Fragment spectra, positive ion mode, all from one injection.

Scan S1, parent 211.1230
51.0229: 100 (C4H3+) / 63.0260: 14 / 65.0373: 96 (C5H5+) / 66.0450: 23 / 77.0362: 48 / 78.0398: 53 / 89.0358: 24 / 90.0452: 26 / 91.0534: 56 (C7H7+) / 103.0587: 13 / 115.0548: 14 (C9H7+ (C5H8N2 lost)) / 118.0637: 34 (C8H8N+ (C6H7N lost)) / 139.0517: 41 / 140.0524: 31 / 164.0444: 18 / 165.0632: 16 / 166.0652: 35 (C12H8N+ (C2H7N lost)) / 167.0728: 25
Interpretation: Ion C14H15N2+, likely [M+H]+ of C14H14N2; structure open. Estimated probability 0.87. Retention 1.9 min.
Candidates for C14H14N2 [M+H]+, with the chance of each: N,N-diphenylaziridin-1-amine, c1ccc(N(c2ccccc2)N2CC2)cc1 (0.07); 2-ethenyl-1,1-diphenylhydrazine, C=CNN(c1ccccc1)c1ccccc1 (0.05); something else (0.88)

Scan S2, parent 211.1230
51.0226: 66 (C4H3+) / 63.0222: 25 (C5H3+) / 65.0380: 100 (C5H5+) / 66.0457: 19 / 77.0384: 76 (C6H5+) / 78.0412: 15 / 80.0523: 16 / 91.0529: 60 (C7H7+) / 93.0538: 19 / 101.0373: 15 (C8H5+) / 115.0522: 16 / 117.0565: 16 / 118.0633: 19 (C8H8N+ (C6H7N lost)) / 128.0591: 15 / 139.0537: 50 (C11H7+ (C3H8N2 lost)) / 140.0480: 34 (C10H6N+ (C4H9N lost)) / 166.0651: 42 (C12H8N+ (C2H7N lost)) / 167.0731: 39
Interpretation: Ion C14H15N2+, likely [M+H]+ of C14H14N2; structure open. Estimated probability 0.88. Retention 1.9 min.
Candidates for C14H14N2 [M+H]+, with the chance of each: N,N-diphenylaziridin-1-amine, c1ccc(N(c2ccccc2)N2CC2)cc1 (0.07); 2-ethenyl-1,1-diphenylhydrazine, C=CNN(c1ccccc1)c1ccccc1 (0.05); something else (0.88)

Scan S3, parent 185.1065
51.0222: 100 (C4H3+) / 53.0382: 67 (C4H5+) / 54.0318: 25 / 54.0442: 14 / 65.0379: 47 (C5H5+) / 66.0447: 18 / 77.0400: 19 / 78.0323: 15 (C5H4N+) / 79.0463: 17 / 80.0470: 55 / 89.0415: 13 / 92.0480: 18 (C6H6N+ (C6H7N lost)) / 93.0593: 20 / 102.0321: 26 (C7H4N+ (C5H9N lost)) / 115.0512: 15 / 139.0511: 33 / 140.0524: 19 / 166.0550: 12
Interpretation: Ion C12H13N2+, likely [M+H]+ of C12H12N2; structure open. This scan alone may not settle the call. Estimated probability 0.93. Retention 1.9 min.
Candidates for C12H12N2 [M+H]+, with the chance of each: N-Phenyl-1,4-benzenediamine, Nc1ccc(Nc2ccccc2)cc1 (0.20); 2-N-phenylbenzene-1,2-diamine, Nc1ccccc1Nc1ccccc1 (0.04); something else (0.76)

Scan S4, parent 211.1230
50.0164: 16 / 51.0226: 100 (C4H3+) / 63.0209: 12 / 65.0392: 57 (C5H5+) / 66.0451: 20 / 77.0388: 85 (C6H5+) / 78.0445: 16 / 79.0358: 19 / 79.0511: 16 / 89.0370: 20 (C7H5+) / 91.0536: 69 (C7H7+) / 115.0541: 51 (C9H7+ (C5H8N2 lost)) / 117.0563: 19 / 118.0618: 20 / 139.0525: 45 (C11H7+ (C3H8N2 lost)) / 140.0513: 33 / 166.0627: 69 / 167.0705: 64
Interpretation: Ion C14H15N2+, likely [M+H]+ of C14H14N2; structure open. Estimated probability 0.88. Retention 1.9 min.
Candidates for C14H14N2 [M+H]+, with the chance of each: N,N-diphenylaziridin-1-amine, c1ccc(N(c2ccccc2)N2CC2)cc1 (0.07); 2-ethenyl-1,1-diphenylhydrazine, C=CNN(c1ccccc1)c1ccccc1 (0.05); something else (0.88)

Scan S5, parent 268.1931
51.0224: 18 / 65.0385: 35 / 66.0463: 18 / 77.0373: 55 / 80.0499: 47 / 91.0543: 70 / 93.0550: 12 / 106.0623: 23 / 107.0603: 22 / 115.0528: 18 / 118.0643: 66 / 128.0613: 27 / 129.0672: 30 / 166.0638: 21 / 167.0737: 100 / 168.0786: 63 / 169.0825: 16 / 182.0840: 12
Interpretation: Fragments with one fitting formula: 91.0543 C7H7+, 80.0499 C5H6N+, 65.0385 C5H5+. Retention 1.9 min.

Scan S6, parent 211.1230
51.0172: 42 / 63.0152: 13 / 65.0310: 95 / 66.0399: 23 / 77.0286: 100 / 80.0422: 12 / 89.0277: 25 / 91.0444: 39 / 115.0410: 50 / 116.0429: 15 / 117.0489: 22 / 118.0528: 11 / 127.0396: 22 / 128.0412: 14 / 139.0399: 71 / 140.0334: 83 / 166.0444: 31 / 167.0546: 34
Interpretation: Tentative composition C14H15N2+. This scan alone may not settle the call. Some main peaks are unassigned, so the spectrum may be mixed. Retention 1.9 min.

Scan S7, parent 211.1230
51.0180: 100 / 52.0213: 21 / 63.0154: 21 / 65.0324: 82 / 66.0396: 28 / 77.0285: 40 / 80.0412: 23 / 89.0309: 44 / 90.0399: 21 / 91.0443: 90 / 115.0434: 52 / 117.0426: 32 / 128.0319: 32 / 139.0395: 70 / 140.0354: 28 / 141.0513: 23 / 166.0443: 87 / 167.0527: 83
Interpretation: Ion formula C14H15N2+; adduct and structure open. This scan alone may not settle the call. Some main peaks are unassigned, so the spectrum may be mixed. Retention 1.9 min.

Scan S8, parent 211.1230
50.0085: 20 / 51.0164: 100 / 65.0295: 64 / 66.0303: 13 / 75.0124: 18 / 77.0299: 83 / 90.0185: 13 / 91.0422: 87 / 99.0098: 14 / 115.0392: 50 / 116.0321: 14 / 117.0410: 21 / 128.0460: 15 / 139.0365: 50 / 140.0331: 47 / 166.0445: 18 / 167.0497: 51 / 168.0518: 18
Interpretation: Ion formula C14H15N2+; adduct and structure open. This scan alone may not settle the call. Some main peaks are unassigned, so the spectrum may be mixed. Retention 1.9 min.

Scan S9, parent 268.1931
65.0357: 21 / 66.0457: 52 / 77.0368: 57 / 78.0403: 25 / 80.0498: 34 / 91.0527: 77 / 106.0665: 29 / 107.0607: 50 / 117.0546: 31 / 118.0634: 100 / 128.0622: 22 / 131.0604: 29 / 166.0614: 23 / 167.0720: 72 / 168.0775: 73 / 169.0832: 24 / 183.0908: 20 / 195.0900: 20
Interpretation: Fragments with one fitting formula: 80.0498 C5H6N+. Retention 2.0 min.

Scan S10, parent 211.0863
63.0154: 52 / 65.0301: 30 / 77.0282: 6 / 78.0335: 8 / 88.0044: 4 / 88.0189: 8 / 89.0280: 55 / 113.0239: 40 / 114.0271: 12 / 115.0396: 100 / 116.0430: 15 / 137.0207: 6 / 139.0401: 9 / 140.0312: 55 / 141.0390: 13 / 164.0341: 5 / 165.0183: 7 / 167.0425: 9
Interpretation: Tentative composition C13H11N2O+. This scan alone may not settle the call. Some main peaks are unassigned, so the spectrum may be mixed. Retention 2.0 min.

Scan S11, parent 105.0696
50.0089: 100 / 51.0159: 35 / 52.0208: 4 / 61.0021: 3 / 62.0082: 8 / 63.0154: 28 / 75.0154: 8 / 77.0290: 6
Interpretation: Ion formula C8H9+; adduct and structure open. Some main peaks are unassigned, so the spectrum may be mixed. Retention 2.0 min.

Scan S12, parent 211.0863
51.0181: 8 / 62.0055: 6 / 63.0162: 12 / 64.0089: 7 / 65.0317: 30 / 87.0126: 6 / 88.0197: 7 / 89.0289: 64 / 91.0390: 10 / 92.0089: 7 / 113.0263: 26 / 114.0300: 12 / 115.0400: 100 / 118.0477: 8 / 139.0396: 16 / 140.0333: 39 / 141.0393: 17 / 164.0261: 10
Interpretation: Tentative composition C13H11N2O+. This scan alone may not settle the call. Some main peaks are unassigned, so the spectrum may be mixed. Retention 2.0 min.

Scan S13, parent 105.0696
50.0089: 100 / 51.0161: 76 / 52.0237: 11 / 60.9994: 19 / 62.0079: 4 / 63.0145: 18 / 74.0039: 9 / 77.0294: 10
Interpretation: Ion formula C8H9+; adduct and structure open. Some main peaks are unassigned, so the spectrum may be mixed. Retention 2.0 min.

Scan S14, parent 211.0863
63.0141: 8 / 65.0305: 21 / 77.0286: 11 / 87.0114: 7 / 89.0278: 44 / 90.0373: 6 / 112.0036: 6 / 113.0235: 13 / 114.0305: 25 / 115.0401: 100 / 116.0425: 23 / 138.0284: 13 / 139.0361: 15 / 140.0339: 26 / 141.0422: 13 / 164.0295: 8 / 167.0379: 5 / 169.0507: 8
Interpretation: Tentative composition C13H11N2O+. This scan alone may not settle the call. Some main peaks are unassigned, so the spectrum may be mixed. Retention 2.0 min.

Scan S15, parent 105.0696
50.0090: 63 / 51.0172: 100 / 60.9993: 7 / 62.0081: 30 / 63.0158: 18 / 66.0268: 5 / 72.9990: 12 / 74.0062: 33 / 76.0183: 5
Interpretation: Ion formula C8H9+; adduct and structure open. Some main peaks are unassigned, so the spectrum may be mixed. Retention 2.0 min.

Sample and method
Sample origin: Antarctic bacteria
Mass spectrometer: Agilent QTOF
Medium: M2
Data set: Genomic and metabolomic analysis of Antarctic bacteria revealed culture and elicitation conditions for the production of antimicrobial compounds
Tags: Metabolome, Antarctic, Bacteria
Repository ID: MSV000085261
